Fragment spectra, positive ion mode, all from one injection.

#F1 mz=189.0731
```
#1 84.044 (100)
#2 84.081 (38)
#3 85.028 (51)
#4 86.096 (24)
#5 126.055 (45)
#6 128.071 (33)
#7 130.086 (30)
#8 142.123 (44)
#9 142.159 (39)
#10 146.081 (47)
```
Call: Fragments with one fitting formula: 84.081 C5H10N+, 84.044 C4H6NO+. Often a marker: 84.081 (lysine or pipecolate immonium), 84.044 (glutamate or glutamine fragment); isomers are possible. No confident formula. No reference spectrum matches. tR 0.2 min.

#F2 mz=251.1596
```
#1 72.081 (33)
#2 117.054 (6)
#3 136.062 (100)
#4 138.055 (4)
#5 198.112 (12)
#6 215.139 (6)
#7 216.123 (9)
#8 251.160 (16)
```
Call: Tentative composition C10H23N2O5+. Another ion of the same compound would help confirm this. tR 0.4 min.

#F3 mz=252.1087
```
#1 72.081 (12) [C4H10N+]
#2 89.060 (4) [C4H9O2+]
#3 103.039 (6) [C4H7O3+]
#4 117.055 (7) [C5H9O3+]
#5 136.062 (100) [C5H6N5+]
#6 137.046 (51) [C5H5N4O+]
```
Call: [M+H]+ of C10H13N5O3; best candidate, uncertain: Deoxyadenosine, Nc1ncnc2c1ncn2C1CC(O)C(CO)O1. Class: Purine nucleosides. tR 0.4 min.
Candidates for C10H13N5O3 [M+H]+, with the chance of each: Deoxyadenosine, Nc1ncnc2c1ncn2C1CC(O)C(CO)O1: 68%; none of these: 32%

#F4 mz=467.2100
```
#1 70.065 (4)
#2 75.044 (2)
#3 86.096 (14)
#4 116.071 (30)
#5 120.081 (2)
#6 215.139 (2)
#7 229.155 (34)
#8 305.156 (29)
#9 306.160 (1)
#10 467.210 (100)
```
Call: Fragments with one fitting formula: 116.071 C5H10NO2+, 86.096 C5H12N+, 75.044 C3H7O2+, 70.065 C4H8N+. Often a marker: 86.096 (leucine or isoleucine immonium); isomers are possible. Tentative formulas, best first: C25H31N4O3S+, score 0.46. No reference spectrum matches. tR 0.6 min.

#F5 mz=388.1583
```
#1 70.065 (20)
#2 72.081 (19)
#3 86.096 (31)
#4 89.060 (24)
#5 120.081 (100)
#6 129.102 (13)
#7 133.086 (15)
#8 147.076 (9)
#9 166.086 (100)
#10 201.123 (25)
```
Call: Fragments with one fitting formula: 147.076 C5H11N2O3+, 129.102 C6H13N2O+, 120.081 C8H10N+, 89.060 C4H9O2+, 86.096 C5H12N+, 72.081 C4H10N+, 70.065 C4H8N+. Often a marker: 120.081 (phenylalanine immonium), 89.060 (polyethylene glycol unit), 86.096 (leucine or isoleucine immonium); isomers are possible. No confident formula. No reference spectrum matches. tR 0.5 min.

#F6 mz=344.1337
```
#1 107.049 (21) [C7H7O+]
#2 136.076 (37) [C8H10NO+]
#3 148.076 (39) [C9H10NO+]
#4 165.055 (46) [C9H9O3+]
#5 182.081 (35) [C9H12NO3+]
#6 194.081 (20) [C10H12NO3+]
#7 260.091 (59) [C14H14NO4+ loss of CH8O4]
#8 280.117 (57) [C14H18NO5+ loss of CH2O2 + H2O]
#9 308.112 (74) [C15H18NO6+ loss of 2 H2O]
#10 326.123 (100) [C15H20NO7+ loss of H2O]
```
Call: [M+H]+ of C15H21NO8; probably N-Fructosyl tyrosine, O=C(O)C(Cc1ccc(O)cc1)NCC1(O)OC(CO)C(O)C1O or a near isomer. Class: Carboxylic acids and derivatives. tR 0.4 min.
Candidates for C15H21NO8 [M+H]+, with the chance of each: N-(1-deoxy-fructopyranos-1-yl)-tyrosine betaine, O=C(O)C(Cc1ccc(O)cc1)NCC1(O)OCC(O)C(O)C1O: 18%; N-Fructosyl tyrosine, O=C(O)C(Cc1ccc(O)cc1)NCC1(O)OC(CO)C(O)C1O: 17%; O=C(O)C(Cc1ccc(O)cc1)NCC(=O)C(O)C(O)C(O)CO: 3%; none of these: 62%

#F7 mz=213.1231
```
#1 70.065 (100) [C4H8N+]
#2 110.071 (5)
#3 116.070 (26) [C5H10NO2+ loss of C5H7NO]
#4 213.123 (29) [C10H17N2O3+ precursor]
```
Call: [M+H]+ of C10H16N2O3; probably Pro-Pro, O=C(O)C1CCCN1C(=O)C1CCCN1 or a near isomer. Class: Carboxylic acids and derivatives. tR 0.3 min.
Candidates for C10H16N2O3 [M+H]+, with the chance of each: Pro-Pro, O=C(O)C1CCCN1C(=O)C1CCCN1: 76%; none of these: 24%

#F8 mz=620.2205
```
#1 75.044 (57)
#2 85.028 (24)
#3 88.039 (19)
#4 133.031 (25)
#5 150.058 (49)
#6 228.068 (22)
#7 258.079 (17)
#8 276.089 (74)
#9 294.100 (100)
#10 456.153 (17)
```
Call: Fragments with one fitting formula: 88.039 C3H6NO2+, 85.028 C4H5O2+, 75.044 C3H7O2+. No confident formula. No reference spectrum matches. tR 0.5 min.

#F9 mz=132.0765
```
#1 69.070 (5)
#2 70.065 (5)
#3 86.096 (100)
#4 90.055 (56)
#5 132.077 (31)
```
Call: Composition C4H10N3O2+; not identified further. Much of the strong signal is not assigned to this ion. tR 0.3 min.

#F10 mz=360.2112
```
#1 72.081 (39) [C4H10N+]
#2 86.096 (100) [C5H12N+]
#3 88.039 (6) [C3H6NO2+]
#4 148.060 (14) [C5H10NO4+]
#5 185.165 (63) [C10H21N2O+]
#6 213.160 (24) [C11H21N2O2+]
#7 230.077 (4) [C8H12N3O5+]
#8 247.128 (8) [C10H19N2O5+]
```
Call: [M+H]+ of C16H29N3O6; a weak lead is Leu-Val-Glu, CC(C)CC(N)C(=O)NC(C(=O)NC(CCC(=O)O)C(=O)O)C(C)C or something close to it. Class: Polypeptides. tR 0.7 min.
Candidates for C16H29N3O6 [M+H]+, with the chance of each: Val-Ile-Glu, CCC(C)C(NC(=O)C(N)C(C)C)C(=O)NC(CCC(=O)O)C(=O)O: 6%; Leu-Val-Glu, CC(C)CC(N)C(=O)NC(C(=O)NC(CCC(=O)O)C(=O)O)C(C)C: 4%; Ile-Val-Glu, CCC(C)C(N)C(=O)NC(C(=O)NC(CCC(=O)O)C(=O)O)C(C)C: 4%; none of these: 86%

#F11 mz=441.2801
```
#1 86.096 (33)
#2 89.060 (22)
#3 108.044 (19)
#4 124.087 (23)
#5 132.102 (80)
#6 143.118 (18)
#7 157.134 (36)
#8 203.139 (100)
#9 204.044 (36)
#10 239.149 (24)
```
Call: Fragments with one fitting formula: 157.134 C8H17N2O+, 143.118 C7H15N2O+, 132.102 C6H14NO2+, 124.087 C6H10N3+, 108.044 C6H6NO+, 89.060 C4H9O2+, 86.096 C5H12N+. Often a marker: 89.060 (polyethylene glycol unit), 86.096 (leucine or isoleucine immonium); isomers are possible. No confident formula. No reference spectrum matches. tR 0.6 min.

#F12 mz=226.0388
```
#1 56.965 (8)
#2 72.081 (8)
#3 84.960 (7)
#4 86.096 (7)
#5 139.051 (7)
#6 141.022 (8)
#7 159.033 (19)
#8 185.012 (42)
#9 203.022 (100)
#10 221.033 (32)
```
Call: Likely metal adduct ion. tR 0.7 min.

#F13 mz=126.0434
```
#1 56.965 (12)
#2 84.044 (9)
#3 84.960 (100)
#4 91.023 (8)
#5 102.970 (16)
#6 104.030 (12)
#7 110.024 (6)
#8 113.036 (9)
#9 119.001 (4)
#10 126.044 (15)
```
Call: Fragments with one fitting formula: 110.024 C5H4NO2+, 84.044 C4H6NO+. No confident formula. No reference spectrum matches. tR 0.5 min.

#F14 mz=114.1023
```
#1 55.055 (25) [C4H7+ loss of CH5N3]
#2 60.056 (15)
#3 70.065 (30) [C4H8N+ loss of CH4N2]
#4 71.029 (43)
#5 72.056 (38)
#6 72.081 (20) [C4H10N+ loss of CH2N2]
#7 72.937 (26)
#8 97.076 (14) [C5H9N2+ loss of NH3]
#9 100.024 (14)
#10 114.102 (100) [C5H12N3+ precursor]
```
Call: Composition C5H12N3+; not identified further. Class: Organonitrogen compounds. tR 0.4 min.

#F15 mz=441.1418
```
#1 86.096 (37) [C5H12N+]
#2 94.065 (32) [C6H8N+]
#3 108.044 (61) [C6H6NO+]
#4 124.087 (65) [C6H10N3+ (*Nc1nc(C)cc(C)n1)]
#5 132.102 (81) [C6H14NO2+]
#6 143.118 (37) [C7H15N2O+]
#7 203.139 (96) [C9H19N2O3+]
#8 204.044 (100)
#9 357.144 (31)
#10 441.143 (89) [C18H25N4O7S+ precursor]
```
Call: [M+H]+ of C18H24N4O7S, probably Cc1cc(C)nc(NS(=O)(=O)c2ccc(NC3OC(CO)C(O)C(O)C3O)cc2)n1. Class: Benzene and substituted derivatives. tR 0.7 min.
Candidates for C18H24N4O7S [M+H]+, with the chance of each: Cc1cc(C)nc(NS(=O)(=O)c2ccc(NC3OC(CO)C(O)C(O)C3O)cc2)n1: 75%; none of these: 25%

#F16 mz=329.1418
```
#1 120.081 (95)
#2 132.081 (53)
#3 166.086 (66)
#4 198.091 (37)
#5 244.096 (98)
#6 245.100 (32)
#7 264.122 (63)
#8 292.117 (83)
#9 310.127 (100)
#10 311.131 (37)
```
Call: Ion C15H22NO7+, likely [M+H]+ of C15H21NO7; structure open. The selected precursor is its M+1 isotope peak. tR 0.4 min.

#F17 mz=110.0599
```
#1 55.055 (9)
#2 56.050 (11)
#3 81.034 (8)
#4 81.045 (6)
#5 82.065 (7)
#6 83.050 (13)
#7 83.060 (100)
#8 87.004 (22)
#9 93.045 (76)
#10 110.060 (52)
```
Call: Ion C6H8NO+, likely [M+H]+ of C6H7NO; structure open. tR 0.2 min.

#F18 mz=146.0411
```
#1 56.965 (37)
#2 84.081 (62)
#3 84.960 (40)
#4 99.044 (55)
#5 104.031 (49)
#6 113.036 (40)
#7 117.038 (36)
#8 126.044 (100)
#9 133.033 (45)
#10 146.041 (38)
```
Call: Neutral losses: C2H2O to 104.031. Fragments with one fitting formula: 99.044 C5H7O2+. No confident formula. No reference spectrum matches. tR 0.6 min.

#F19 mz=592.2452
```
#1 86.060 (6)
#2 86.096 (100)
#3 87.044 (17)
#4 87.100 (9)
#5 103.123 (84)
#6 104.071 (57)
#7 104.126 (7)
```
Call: Fragments with one fitting formula: 104.071 C4H10NO2+, 103.123 C5H15N2+, 87.044 C4H7O2+, 86.096 C5H12N+, 86.060 C4H8NO+. Often a marker: 86.096 (leucine or isoleucine immonium); isomers are possible. Tentative formulas, best first: C23H38N5O13+, score 0.38. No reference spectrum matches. tR 0.3 min.

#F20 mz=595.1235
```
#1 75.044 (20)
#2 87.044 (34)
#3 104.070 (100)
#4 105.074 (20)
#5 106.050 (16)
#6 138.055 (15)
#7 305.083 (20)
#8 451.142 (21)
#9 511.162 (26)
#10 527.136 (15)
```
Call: Fragments with one fitting formula: 138.055 C7H8NO2+, 106.050 C3H8NO3+, 104.070 C4H10NO2+, 87.044 C4H7O2+, 75.044 C3H7O2+. No confident formula. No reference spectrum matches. tR 0.3 min.

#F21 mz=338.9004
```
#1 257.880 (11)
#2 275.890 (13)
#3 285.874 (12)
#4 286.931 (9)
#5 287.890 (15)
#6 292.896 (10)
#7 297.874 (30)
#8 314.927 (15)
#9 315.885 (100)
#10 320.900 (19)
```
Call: Likely inorganic or metal-containing ion. tR 0.2 min.

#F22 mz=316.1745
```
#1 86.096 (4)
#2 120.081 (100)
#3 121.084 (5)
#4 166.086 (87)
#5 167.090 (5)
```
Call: Tentative formulas, best first: C15H26NO6+, score 0.52. Assuming C15H26NO6+: fragments: 166.086 C9H12NO2+, 120.081 C8H10N+, 86.096 C5H12N+. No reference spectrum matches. tR 0.4 min.

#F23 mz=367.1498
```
#1 130.065 (30) [C9H8N+]
#2 144.081 (32) [C10H10N+]
#3 146.060 (45) [C9H8NO+]
#4 188.071 (100) [C11H10NO2+]
#5 229.097 (71) [C13H13N2O2+]
#6 252.072 (57)
#7 258.112 (24) [C15H16NO3+]
#8 276.123 (25) [C15H18NO4+ loss of C2H5NO3]
#9 332.112 (49) [C17H18NO6+ loss of H2O + NH3]
#10 349.139 (44) [C17H21N2O6+ loss of H2O]
```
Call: [M+H]+ of C17H22N2O7; probably 1-beta-D-Glucopyranosyl-L-tryptophan, NC(Cc1cn(C2OC(CO)C(O)C(O)C2O)c2ccccc12)C(=O)O or a near isomer. tR 0.6 min.
Candidates for C17H22N2O7 [M+H]+, with the chance of each: Tryptophan 2-C-mannoside, NC(Cc1c(C2OC(CO)C(O)C(O)C2O)[nH]c2ccccc12)C(=O)O: 30%; 1-beta-D-Glucopyranosyl-L-tryptophan, NC(Cc1cn(C2OC(CO)C(O)C(O)C2O)c2ccccc12)C(=O)O: 22%; O=C(O)C1Cc2c([nH]c3ccccc23)C(C(O)C(O)C(O)C(O)CO)N1: 3%; none of these: 45%

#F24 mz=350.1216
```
#1 86.096 (13) [C5H12N+]
#2 120.081 (8) [C8H10N+]
#3 143.031 (18) [C4H8NaO4+]
#4 188.068 (20) [C9H11NNaO2+]
#5 201.060 (12)
#6 230.079 (27) [C11H13NNaO3+]
#7 267.133 (31)
#8 270.109 (8) [C14H17NNaO3+ loss of CH4O4]
#9 315.154 (10)
#10 350.121 (100) [C15H21NNaO7+ precursor]
```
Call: Tentative composition C15H21NNaO7+. A better scan would help confirm this. tR 0.5 min.

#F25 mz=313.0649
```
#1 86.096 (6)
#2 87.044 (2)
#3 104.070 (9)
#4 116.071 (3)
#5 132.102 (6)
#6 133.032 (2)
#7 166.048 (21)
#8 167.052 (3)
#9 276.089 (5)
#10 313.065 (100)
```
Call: Fragments with one fitting formula: 116.071 C5H10NO2+, 104.070 C4H10NO2+, 87.044 C4H7O2+, 86.096 C5H12N+. Often a marker: 86.096 (leucine or isoleucine immonium); isomers are possible. No confident formula. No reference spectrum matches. tR 0.3 min.

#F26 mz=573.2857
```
#1 75.044 (24) [C3H7O2+]
#2 81.034 (14) [C5H5O+]
#3 84.081 (100) [C5H10N+]
#4 86.096 (47) [C5H12N+]
#5 103.123 (24) [C5H15N2+]
#6 164.107 (47) [C10H14NO+]
#7 181.133 (64) [C10H17N2O+]
#8 194.117 (17) [C11H16NO2+]
#9 212.128 (12) [C11H18NO3+]
#10 573.287 (9) [C23H45N2O14+ precursor]
```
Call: Tentative composition C23H45N2O14+. tR 0.4 min.

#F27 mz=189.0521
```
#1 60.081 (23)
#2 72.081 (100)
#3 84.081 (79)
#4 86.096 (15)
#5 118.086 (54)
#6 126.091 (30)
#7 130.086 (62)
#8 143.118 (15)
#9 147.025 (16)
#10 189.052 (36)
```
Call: Fragments with one fitting formula: 84.081 C5H10N+, 72.081 C4H10N+, 60.081 C3H10N+. Often a marker: 84.081 (lysine or pipecolate immonium); isomers are possible. No confident formula. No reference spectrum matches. tR 0.3 min.

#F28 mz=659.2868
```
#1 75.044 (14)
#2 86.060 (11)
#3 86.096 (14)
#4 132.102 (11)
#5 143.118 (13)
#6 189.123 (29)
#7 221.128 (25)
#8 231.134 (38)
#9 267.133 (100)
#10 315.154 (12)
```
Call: Fragments with one fitting formula: 143.118 C7H15N2O+, 132.102 C6H14NO2+, 86.096 C5H12N+, 86.060 C4H8NO+, 75.044 C3H7O2+. Tentative formulas, best first: C26H47N2O17+, score 0.34. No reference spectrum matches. tR 0.6 min.

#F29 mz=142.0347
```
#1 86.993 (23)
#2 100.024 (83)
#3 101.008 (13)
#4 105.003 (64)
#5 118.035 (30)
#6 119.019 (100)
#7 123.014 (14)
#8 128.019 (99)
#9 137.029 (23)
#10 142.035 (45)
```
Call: Neutral losses: C2H2O to 100.024. No confident formula. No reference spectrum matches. tR 0.3 min.

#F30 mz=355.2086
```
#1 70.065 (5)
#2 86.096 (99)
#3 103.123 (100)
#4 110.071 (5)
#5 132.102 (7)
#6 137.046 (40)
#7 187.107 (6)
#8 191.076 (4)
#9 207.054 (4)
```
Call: Fragments with one fitting formula: 137.046 C5H5N4O+, 132.102 C6H14NO2+, 103.123 C5H15N2+, 86.096 C5H12N+, 70.065 C4H8N+. Often a marker: 86.096 (leucine or isoleucine immonium); isomers are possible. No confident formula. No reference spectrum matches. tR 0.4 min.

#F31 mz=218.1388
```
#1 172.942 (5)
#2 190.086 (5)
#3 191.969 (10)
#4 194.943 (19)
#5 200.070 (6)
#6 200.128 (100) [C10H18NO3+ loss of H2O]
#7 200.165 (7)
#8 200.974 (41)
#9 201.972 (6)
#10 218.138 (11) [C10H20NO4+ precursor]
```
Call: Composition C10H20NO4+; not identified further. A better scan would help confirm this. tR 0.2 min.

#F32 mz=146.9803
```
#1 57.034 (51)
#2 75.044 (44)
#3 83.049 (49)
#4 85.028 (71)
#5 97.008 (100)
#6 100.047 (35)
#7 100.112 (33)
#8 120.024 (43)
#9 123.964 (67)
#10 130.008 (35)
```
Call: Likely inorganic or metal-containing ion. A better scan would help confirm this. tR 0.2 min.

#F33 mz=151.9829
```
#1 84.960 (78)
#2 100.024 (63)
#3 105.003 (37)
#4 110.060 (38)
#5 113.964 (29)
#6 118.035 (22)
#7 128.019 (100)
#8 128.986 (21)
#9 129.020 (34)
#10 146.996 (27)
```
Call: No confident formula. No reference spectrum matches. tR 0.2 min.

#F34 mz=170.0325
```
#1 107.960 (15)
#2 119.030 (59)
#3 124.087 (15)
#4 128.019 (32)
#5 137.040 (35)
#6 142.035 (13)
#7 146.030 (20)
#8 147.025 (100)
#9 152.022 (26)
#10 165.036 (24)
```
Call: Composition C4H9KN3O2+; not identified further. Another ion of the same compound would help confirm this. Much of the strong signal is not assigned to this ion. tR 0.3 min.

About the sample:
Source: Homo sapiens
Instrument: Q Exactive
Study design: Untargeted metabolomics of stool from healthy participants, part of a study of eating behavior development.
Method: C18 RP-UHPLC, Q Exactive, positive mode
Extract: ethanol-water (9:1)
Material: stool
Clinical group: healthy
Data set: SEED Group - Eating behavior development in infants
